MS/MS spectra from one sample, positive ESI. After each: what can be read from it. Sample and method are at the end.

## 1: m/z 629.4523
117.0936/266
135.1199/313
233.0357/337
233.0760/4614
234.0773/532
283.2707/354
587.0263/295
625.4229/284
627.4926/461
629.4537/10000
Tentative composition C37H61N2O6+. A better scan would help confirm this. (p = 0.78). tR 646 s.
Peaks: m/z 629.4537 precursor; m/z 233.0760 C8H13N2O6+

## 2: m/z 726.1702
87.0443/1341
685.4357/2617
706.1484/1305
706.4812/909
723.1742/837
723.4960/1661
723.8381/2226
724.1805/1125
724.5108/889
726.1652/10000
Low-mass fragments fit 87.0443 C4H7O2+. No confident formula. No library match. tR 647 s.

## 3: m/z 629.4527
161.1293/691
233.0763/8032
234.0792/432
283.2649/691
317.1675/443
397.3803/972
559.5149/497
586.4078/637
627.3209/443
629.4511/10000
Tentative composition C37H61N2O6+. A better scan would help confirm this. (p = 0.78). tR 647 s.
Peaks: m/z 629.4511 precursor; m/z 586.4078 C35H56NO6+ loss of C2H5N; m/z 397.3803 C29H49+; m/z 233.0763 C8H13N2O6+

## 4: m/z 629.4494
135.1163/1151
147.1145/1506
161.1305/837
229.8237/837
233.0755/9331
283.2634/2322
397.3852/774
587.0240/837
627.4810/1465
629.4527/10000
Tentative composition C37H61N2O6+. A better scan would help confirm this. (p = 0.76). tR 648 s.
Peaks: m/z 629.4527 precursor; m/z 283.2634 C18H35O2+; m/z 233.0755 C8H13N2O6+; m/z 135.1163 C10H15+

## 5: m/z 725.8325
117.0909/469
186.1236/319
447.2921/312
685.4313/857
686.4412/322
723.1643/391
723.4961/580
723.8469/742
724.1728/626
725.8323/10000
Low-mass fragments fit 117.0909 C6H13O2+. No confident formula. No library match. tR 649 s.

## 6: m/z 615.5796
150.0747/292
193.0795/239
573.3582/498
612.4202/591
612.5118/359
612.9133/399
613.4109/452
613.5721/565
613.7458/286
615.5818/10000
Tentative composition C38H76N2NaO2+. This ion alone may not settle the call. tR 650 s.

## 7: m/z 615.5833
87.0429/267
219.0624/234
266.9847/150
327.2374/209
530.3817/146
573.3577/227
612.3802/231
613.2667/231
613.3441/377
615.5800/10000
Tentative composition C38H76N2NaO2+. This ion alone may not settle the call. tR 651 s.

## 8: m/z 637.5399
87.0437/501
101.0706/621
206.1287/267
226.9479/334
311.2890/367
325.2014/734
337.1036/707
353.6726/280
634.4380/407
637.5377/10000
Reads as inorganic or metal-containing ion. A better scan would help confirm this. (p = 0.78). tR 651 s.

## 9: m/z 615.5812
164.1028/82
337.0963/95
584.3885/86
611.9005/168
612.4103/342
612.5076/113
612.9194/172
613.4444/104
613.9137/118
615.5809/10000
Tentative composition C38H76N2NaO2+. This ion alone may not settle the call. tR 652 s.

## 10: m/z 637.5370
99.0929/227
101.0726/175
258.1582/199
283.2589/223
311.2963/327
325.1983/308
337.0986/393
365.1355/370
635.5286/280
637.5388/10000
Reads as inorganic or metal-containing ion. A better scan would help confirm this. (p = 0.78). tR 652 s.

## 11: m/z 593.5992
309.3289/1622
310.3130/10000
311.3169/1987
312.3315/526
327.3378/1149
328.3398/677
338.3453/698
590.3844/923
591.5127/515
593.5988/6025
The ion is C38H77N2O2+. A better scan would help confirm this. tR 654 s.

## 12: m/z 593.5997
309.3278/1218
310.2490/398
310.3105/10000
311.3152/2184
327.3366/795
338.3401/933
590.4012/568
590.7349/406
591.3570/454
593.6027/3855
[M+H]+ of C38H76N2O2; a weak lead is CCCCCCCCCCCCCCCCCC(=O)NCCNC(=O)CCCCCCCCCCCCCCCCC or something close to it. A better scan would help confirm this. (p = 0.66). tR 654 s.
Peaks: m/z 593.6027 precursor; m/z 338.3401 C22H44NO+; m/z 327.3366 C20H43N2O+; m/z 310.3105 C20H40NO+
Structure candidates for C38H76N2O2 [M+H]+, most likely first: CCCCCCCCCCCCCCCCCC(=O)NCCNC(=O)CCCCCCCCCCCCCCCCC (66%); CC(C)CCCCCCCCCCCCCCC(=O)NCCNC(=O)CCCCCCCCCCCCCCC(C)C (6%); none of these (28%)

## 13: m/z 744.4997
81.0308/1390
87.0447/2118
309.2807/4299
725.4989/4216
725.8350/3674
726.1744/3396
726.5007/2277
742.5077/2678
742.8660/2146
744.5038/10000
Low-mass fragments fit 87.0447 C4H7O2+. No confident formula. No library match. tR 656 s.

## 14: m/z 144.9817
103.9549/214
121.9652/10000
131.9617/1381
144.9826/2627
Reads as inorganic or metal-containing ion. (p = 0.80). tR 661 s.

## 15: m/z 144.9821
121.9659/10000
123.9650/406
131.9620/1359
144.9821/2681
Reads as inorganic or metal-containing ion. (p = 0.80). tR 661 s.

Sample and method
Species: Homo sapiens
Acquired on: maXis
Preparation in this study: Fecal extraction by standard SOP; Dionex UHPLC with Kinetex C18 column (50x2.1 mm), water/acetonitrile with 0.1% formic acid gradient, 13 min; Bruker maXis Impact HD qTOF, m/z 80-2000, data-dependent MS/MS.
Material: feces
Title: Danone fermentation study
